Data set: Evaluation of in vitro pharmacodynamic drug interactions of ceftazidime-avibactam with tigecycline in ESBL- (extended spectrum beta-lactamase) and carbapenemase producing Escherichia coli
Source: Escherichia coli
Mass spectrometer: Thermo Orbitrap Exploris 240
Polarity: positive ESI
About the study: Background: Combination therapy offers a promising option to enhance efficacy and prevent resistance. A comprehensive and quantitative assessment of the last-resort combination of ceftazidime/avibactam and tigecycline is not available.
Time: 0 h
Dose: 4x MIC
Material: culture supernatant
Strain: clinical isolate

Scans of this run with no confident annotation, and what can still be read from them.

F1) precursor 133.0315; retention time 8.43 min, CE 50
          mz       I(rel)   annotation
     61.0105          999 C2H5S+ (C3H4O2 lost)
     87.0263          974 C4H7S+ (CH2O2 lost)
    133.0319          332 C5H9O2S+ precursor
     44.9793          329 CHS+ (C4H8O2 lost)
     87.0997          226
     58.9949          167 C2H3S+ (C3H6O2 lost)
     85.0285          159 C4H5O2+ (CH4S lost)
     77.0058           94 C2H5OS+ (C3H4O lost)
     53.0385           93 C4H5+ (CH4O2S lost)
     44.0495           83
     79.1074           67
Best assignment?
Likely formula C5H8O2S ([M+H]+, ion C5H9O2S+). The spectrum may be mixed.
Structure candidates for C5H8O2S [M+H]+, most likely first: 3-methylsulfanyloxolan-2-one, CSC1CCOC1=O, p=0.19; other, p=0.81

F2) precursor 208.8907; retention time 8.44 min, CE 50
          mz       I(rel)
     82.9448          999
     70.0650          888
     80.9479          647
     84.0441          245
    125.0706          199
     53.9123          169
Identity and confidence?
No formula scored well. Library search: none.

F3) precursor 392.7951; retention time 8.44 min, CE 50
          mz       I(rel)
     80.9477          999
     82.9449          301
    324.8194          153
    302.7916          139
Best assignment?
Reads as inorganic or metal-containing ion.

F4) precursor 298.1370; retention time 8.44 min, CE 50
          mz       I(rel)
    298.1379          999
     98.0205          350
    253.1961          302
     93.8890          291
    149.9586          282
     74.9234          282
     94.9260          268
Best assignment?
The ion is C11H21N3NaO5+. This scan alone may not settle the call. Some main peaks are unassigned, so the spectrum may be mixed.

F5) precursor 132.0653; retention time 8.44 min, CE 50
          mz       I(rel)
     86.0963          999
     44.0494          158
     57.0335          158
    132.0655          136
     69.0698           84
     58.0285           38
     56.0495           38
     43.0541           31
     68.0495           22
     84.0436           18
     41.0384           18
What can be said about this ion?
The ion is C5H10NO3+. Some main peaks are unassigned, so the spectrum may be mixed. The spectrum may be mixed.

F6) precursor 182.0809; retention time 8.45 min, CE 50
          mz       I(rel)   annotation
    136.0757          999 C8H10NO+ (CH2O2 lost)
     91.0541          912 C7H7+ (C2H5NO3 lost)
    123.0446          701 C7H7O2+ (C2H5NO lost)
    109.0767          398
Annotation?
Tentatively Tyrosine, NC(Cc1ccc(O)cc1)C(=O)O or a related isomer (C9H11NO3, [M+H]+).
Structure candidates for C9H11NO3 [M+H]+, most likely first: Tyrosine, NC(Cc1ccc(O)cc1)C(=O)O, p=0.37; 3-Hydroxyphenylalanine, NC(Cc1cccc(O)c1)C(=O)O, p=0.08; o-Tyrosine, NC(Cc1ccccc1O)C(=O)O, p=0.04; other, p=0.51

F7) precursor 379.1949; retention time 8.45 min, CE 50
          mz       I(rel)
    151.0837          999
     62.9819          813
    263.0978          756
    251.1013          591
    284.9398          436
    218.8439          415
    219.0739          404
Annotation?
Tentative composition C16H28N4NaO5+. This scan alone may not settle the call.

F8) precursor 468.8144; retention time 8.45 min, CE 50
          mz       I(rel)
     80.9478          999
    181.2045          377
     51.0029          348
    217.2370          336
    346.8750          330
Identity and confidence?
Reads as inorganic or metal-containing ion. This scan alone may not settle the call.

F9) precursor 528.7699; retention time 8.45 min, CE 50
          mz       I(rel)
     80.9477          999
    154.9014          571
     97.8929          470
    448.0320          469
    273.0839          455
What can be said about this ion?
Reads as inorganic or metal-containing ion.

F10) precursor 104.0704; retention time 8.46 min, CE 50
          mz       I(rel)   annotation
     56.0494          999 C3H6N+ (CH4O2 lost)
     61.0105          830
     58.0652          118 C3H8N+ (CH2O2 lost)
     87.0440           86 C4H7O2+ (NH3 lost)
     57.0333           77 C3H5O+ (CH5NO lost)
     69.0334           56 C4H5O+ (H2O + NH3 lost)
     73.0946           48
     78.9836           44
What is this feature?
Likely formula C4H9NO2 ([M+H]+, ion C4H10NO2+).
Structure candidates for C4H9NO2 [M+H]+, most likely first: (3-aminooxetan-3-yl)methanol, NC1(CO)COC1, p=0.11; other, p=0.89

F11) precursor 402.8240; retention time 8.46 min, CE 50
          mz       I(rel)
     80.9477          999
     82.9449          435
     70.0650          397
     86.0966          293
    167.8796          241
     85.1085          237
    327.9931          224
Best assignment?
Reads as inorganic or metal-containing ion. This scan alone may not settle the call.

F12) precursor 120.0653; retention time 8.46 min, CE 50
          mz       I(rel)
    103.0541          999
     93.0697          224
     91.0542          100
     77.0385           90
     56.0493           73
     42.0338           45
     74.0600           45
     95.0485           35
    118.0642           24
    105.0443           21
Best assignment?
The ion is C4H10NO3+. The spectrum may be mixed.

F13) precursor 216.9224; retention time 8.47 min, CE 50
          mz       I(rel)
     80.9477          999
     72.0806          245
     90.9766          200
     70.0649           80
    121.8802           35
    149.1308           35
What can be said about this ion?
Reads as salt cluster ion (C2O2ClF3Na3+).

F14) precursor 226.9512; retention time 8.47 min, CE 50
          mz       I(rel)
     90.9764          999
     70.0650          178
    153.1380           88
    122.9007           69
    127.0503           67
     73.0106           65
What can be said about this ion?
Reads as salt cluster ion (C3H3O6Na4+). This scan alone may not settle the call.

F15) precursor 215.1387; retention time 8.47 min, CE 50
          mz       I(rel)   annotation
     70.0650          999     C4H8N+
    215.1397           28 C10H19N2O3+ precursor
     72.0807           26
    116.0709           21
    132.0651           18
     57.0335           14
Best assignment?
Likely H-Pro-Val-OH, CC(C)C(NC(=O)C1CCCN1)C(=O)O or a close isomer (C10H18N2O3, [M+H]+). Class: Carboxylic acids and derivatives.
Structure candidates for C10H18N2O3 [M+H]+, most likely first: H-Pro-Val-OH, CC(C)C(NC(=O)C1CCCN1)C(=O)O, p=0.78; other, p=0.22

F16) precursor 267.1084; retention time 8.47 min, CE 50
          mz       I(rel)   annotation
    110.0711          999    C5H8N3+
    176.0813          305 C9H10N3O+ (C2H5NO3 lost)
    221.1025          251 C10H13N4O2+ (CH2O2 lost)
     84.0443          193    C4H6NO+
    267.1086          169 C11H15N4O4+ precursor
     82.0527          128
     83.0606           83    C4H7N2+
     93.0447           74    C5H5N2+
    249.0980           71 C11H13N4O3+ (H2O lost)
    148.0869           70   C8H10N3+
     80.9481           68
    204.0762           63 C10H10N3O2+ (CH5NO2 lost)
     81.0447           57    C4H5N2+
    194.0922           49 C9H12N3O2+ (C2H3NO2 lost)
     89.9307           39
    102.0550           39
    239.1148           37
What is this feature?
Tentatively O=C1CCC(C(=O)NC(Cc2cnc[nH]2)C(=O)O)N1 or a related isomer (C11H14N4O4, [M+H]+). Class: Carboxylic acids and derivatives.
Structure candidates for C11H14N4O4 [M+H]+, most likely first: O=C1CCC(C(=O)NC(Cc2cnc[nH]2)C(=O)O)N1, p=0.36; other, p=0.64
